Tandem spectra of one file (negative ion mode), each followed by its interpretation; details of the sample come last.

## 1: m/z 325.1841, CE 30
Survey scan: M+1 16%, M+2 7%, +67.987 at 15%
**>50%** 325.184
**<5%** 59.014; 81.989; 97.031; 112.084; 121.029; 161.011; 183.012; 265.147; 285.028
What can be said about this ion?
Likely formula C18H30O3S ([M-H]-, ion C18H29O3S-). Class: Benzene and substituted derivatives. A better scan would help confirm this. Retention 20.0 min.
Peak formulas, by exact mass: 59.014: C2H3O2-; 81.989: C4H2S-•; 121.029: C7H5O2-; 183.012: C8H7O3S-; 325.184: C18H29O3S- precursor
Ranked candidates for C18H30O3S [M-H]-: 0.30 Dodecylbenzenesulfonic acid, CCCCCCCCCCCCc1ccc(S(=O)(=O)O)cc1; 0.08 4-dodecan-3-ylbenzenesulfonic acid, CCCCCCCCCC(CC)c1ccc(S(=O)(=O)O)cc1; 0.08 2-dodecylbenzenesulfonic acid, CCCCCCCCCCCCc1ccccc1S(=O)(=O)O; 0.05 3-dodecylbenzenesulfonic acid, CCCCCCCCCCCCc1cccc(S(=O)(=O)O)c1; 0.03 4-dodecan-5-ylbenzenesulfonic acid, CCCCCCCC(CCCC)c1ccc(S(=O)(=O)O)cc1; 0.46 something else

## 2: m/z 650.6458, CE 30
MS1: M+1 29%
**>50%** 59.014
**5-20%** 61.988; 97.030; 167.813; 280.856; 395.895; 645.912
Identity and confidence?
Ranked ion formulas (unconfirmed): C42H84NO3-, score 0.74. Top candidate: [M-H]- of C42H85NO3. If C42H84NO3-: peaks explained: 97.030 C5H5O2-, 59.014 C2H3O2-. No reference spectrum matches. Retention 15.4 min.

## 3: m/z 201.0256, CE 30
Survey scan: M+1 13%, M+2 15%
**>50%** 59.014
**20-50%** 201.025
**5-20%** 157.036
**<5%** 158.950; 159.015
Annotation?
Ranked ion formulas (unconfirmed): C5H5N4O5-, score 0.13. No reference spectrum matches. Retention 19.2 min.

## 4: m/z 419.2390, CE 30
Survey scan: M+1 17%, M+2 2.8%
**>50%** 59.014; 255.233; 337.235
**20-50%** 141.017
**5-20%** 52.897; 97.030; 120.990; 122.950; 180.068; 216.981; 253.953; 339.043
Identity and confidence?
By mass alone: 97.030 C5H5O2-, 59.014 C2H3O2-. No formula scored well. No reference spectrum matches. Retention 20.8 min.

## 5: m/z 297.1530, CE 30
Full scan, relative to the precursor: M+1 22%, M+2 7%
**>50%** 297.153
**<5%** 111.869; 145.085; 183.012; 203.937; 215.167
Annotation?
Likely formula C16H26O3S ([M-H]-, ion C16H25O3S-). Class: Benzene and substituted derivatives. A better scan would help confirm this. Retention 18.1 min.
Peak formulas, by exact mass: 183.012: C8H7O3S-; 215.167: C12H23O3-; 297.153: C16H25O3S- precursor
Ranked candidates for C16H26O3S [M-H]-: 0.08 4-decan-2-ylbenzenesulfonic acid, CCCCCCCCC(C)c1ccc(S(=O)(=O)O)cc1; 0.05 4-decan-3-ylbenzenesulfonic acid, CCCCCCCC(CC)c1ccc(S(=O)(=O)O)cc1; 0.87 something else

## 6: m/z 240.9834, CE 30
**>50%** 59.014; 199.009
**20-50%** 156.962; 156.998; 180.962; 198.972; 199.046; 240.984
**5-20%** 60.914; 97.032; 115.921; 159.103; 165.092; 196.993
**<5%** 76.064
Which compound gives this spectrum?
No formula scored well. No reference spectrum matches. The spectrum may be mixed. Retention 19.1 min.

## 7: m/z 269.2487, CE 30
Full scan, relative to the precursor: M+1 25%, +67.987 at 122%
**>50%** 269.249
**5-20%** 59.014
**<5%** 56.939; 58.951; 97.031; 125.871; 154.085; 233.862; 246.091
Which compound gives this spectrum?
Tentative composition C17H33O2-. A better scan would help confirm this. Retention 15.7 min.

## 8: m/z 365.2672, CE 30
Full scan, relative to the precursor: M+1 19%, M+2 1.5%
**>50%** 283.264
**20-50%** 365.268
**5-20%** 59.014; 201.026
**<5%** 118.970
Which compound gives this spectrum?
By mass alone: 59.014 C2H3O2-. Ranked ion formulas (unconfirmed): C20H36F3O2-, score 0.09. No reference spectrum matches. Retention 20.3 min.

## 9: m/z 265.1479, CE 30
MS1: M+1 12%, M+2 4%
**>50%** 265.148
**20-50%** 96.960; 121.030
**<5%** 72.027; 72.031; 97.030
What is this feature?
Ion formula C12H25O4S-; adduct and structure open. Retention 15.5 min.

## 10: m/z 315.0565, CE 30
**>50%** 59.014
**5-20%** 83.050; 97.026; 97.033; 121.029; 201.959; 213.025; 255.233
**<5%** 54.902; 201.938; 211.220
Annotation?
By mass alone: 59.014 C2H3O2-. Ranked ion formulas (unconfirmed): C13H17O5P2-, score 0.31. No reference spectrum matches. The spectrum may be mixed. Retention 17.5 min.

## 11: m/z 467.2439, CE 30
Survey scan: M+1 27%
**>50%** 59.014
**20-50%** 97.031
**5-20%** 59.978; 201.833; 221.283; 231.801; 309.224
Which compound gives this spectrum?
Ranked ion formulas (unconfirmed): C28H35O6-, score 0.71. Top candidate: [M-H]- of C28H36O6. If C28H35O6-: fragments: 309.224 C22H29O-, 97.031 C5H5O2-, 59.014 C2H3O2-. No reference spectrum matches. Retention 17.3 min.

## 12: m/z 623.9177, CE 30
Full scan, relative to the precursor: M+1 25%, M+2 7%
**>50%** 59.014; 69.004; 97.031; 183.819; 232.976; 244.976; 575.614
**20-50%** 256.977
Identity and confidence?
Reads as inorganic or metal-containing ion. Retention 18.7 min.

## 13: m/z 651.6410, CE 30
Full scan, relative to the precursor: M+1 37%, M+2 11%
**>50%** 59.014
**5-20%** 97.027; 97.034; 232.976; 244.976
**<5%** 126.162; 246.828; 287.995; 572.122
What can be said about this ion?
By mass alone: 59.014 C2H3O2-. Ranked ion formulas (unconfirmed): C41H83N2O3-, score 0.29. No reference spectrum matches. Retention 15.2 min.

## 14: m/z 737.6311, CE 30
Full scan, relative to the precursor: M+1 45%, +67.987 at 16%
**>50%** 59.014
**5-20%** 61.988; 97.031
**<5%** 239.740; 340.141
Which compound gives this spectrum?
Tentative composition C45H85O7-. Retention 15.5 min.
Peak formulas, by exact mass: 59.014: C2H3O2-

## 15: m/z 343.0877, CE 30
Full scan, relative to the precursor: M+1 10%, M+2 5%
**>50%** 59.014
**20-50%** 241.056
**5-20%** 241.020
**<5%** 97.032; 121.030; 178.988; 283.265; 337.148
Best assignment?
Ranked ion formulas (unconfirmed): C11H19O12-, score 0.59. Top candidate: [M-H]- of C11H20O12. If C11H19O12-: peaks explained: 241.056 C7H13O9-, 241.020 C6H9O10-, 59.014 C2H3O2-. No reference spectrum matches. Retention 15.7 min.

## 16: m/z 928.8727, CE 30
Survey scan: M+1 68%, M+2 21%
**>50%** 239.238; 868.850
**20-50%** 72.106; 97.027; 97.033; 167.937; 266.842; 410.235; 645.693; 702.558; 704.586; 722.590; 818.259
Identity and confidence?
Tentative composition C60H114NO5-. Some main peaks are unassigned, so the spectrum may be mixed. Retention 16.5 min.

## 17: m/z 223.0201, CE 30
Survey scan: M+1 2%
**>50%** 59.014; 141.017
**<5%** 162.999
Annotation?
Likely salt cluster ion: C6H9O6Na2-. Retention 15.6 min.

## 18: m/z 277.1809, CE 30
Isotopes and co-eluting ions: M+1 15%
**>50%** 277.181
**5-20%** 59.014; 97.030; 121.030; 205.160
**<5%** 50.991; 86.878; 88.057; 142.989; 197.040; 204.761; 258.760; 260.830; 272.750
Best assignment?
Tentative composition C17H25O3-. Retention 17.6 min.
Peak formulas, by exact mass: 59.014: C2H3O2-; 97.030: C5H5O2-; 121.030: C7H5O2-; 205.160: C14H21O-; 277.181: C17H25O3- precursor

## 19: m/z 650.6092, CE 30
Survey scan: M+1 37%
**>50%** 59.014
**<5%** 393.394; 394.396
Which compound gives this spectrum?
By mass alone: 59.014 C2H3O2-. Ranked ion formulas (unconfirmed): C41H80NO4-, score 0.86. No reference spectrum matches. Retention 15.0 min.

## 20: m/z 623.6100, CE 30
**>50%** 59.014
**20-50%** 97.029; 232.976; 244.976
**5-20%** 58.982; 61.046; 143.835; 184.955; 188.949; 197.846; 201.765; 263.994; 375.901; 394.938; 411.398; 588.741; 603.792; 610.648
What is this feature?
By mass alone: 59.014 C2H3O2-. Ranked ion formulas (unconfirmed): C39H79N2O3-, score 0.24. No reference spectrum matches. The spectrum may be mixed. Retention 15.8 min.

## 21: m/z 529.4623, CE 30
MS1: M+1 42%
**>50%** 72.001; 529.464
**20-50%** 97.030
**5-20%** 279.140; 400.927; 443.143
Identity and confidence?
By mass alone: 97.030 C5H5O2-. Ranked ion formulas (unconfirmed): C35H61O3-, score 0.70. Top candidate: [M-H]- of C35H62O3. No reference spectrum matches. Retention 17.2 min.

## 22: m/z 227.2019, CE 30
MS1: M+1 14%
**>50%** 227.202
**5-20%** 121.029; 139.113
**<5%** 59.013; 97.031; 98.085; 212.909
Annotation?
Likely formula C14H28O2 ([M-H]-, ion C14H27O2-). Retention 15.6 min.

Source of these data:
Organism: Mus musculus
MS platform: Thermo Q Exactive Plus Orbitrap
Run details: material: Neuro2A cells; strain: N2A Piezo1 knockout cell line; time: 48 hours after transfection; method: negative ionization, reversed phase lipidomics; chromatography: Reversed phase; Agilent InfinityLab Poroshell 120 EC-C18 (100 x 3mm,2.7um)
Project: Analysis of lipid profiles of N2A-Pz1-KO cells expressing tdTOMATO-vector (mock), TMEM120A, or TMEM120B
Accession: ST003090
